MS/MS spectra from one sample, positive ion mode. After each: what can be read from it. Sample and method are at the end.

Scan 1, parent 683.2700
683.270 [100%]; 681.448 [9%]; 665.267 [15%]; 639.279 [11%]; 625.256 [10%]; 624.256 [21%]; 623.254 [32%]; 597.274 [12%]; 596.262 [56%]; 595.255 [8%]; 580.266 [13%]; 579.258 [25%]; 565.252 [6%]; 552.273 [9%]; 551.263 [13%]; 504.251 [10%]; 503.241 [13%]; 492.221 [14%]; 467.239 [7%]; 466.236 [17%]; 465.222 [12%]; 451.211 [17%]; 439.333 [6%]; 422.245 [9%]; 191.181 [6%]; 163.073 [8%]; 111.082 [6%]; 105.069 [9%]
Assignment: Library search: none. Formula: undetermined. Precursor loses CO2 to 639.279. Small ions: 105.069 C8H9+. Elutes at 7.4 min.

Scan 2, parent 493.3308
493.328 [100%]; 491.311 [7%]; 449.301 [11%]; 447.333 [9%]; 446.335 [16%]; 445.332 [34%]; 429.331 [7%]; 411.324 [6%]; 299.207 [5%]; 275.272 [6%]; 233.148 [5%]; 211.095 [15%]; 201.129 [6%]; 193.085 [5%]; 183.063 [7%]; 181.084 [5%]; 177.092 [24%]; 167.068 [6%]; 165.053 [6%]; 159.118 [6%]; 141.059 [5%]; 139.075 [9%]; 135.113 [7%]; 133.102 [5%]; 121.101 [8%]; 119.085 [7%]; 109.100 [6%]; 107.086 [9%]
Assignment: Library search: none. Formula: undetermined. Small ions: 109.100 C8H13+, 107.086 C8H11+. Elutes at 7.4 min.

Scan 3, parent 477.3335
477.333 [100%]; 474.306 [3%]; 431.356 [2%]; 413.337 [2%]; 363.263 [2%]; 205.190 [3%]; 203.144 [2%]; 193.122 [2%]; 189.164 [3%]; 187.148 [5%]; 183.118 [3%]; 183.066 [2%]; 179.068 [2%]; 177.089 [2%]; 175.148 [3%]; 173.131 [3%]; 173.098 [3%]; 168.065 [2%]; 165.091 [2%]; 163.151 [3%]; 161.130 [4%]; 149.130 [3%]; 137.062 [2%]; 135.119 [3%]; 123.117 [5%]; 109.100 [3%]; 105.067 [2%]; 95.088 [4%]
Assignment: Best ion formula, uncertain: C30H46NaO3+. Elutes at 7.4 min.

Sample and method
Sample origin: Atta texana
Acquired on: maXis
This injection: setting: fungus garden layer D; extract: dichloromethane-methanol (2:1); material: fungus garden; method: C18 reversed phase LC, maXis Q-TOF, ESI positive
Study: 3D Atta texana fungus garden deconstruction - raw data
Keywords: Atta texana, Fungus-growing Atta texana
MassIVE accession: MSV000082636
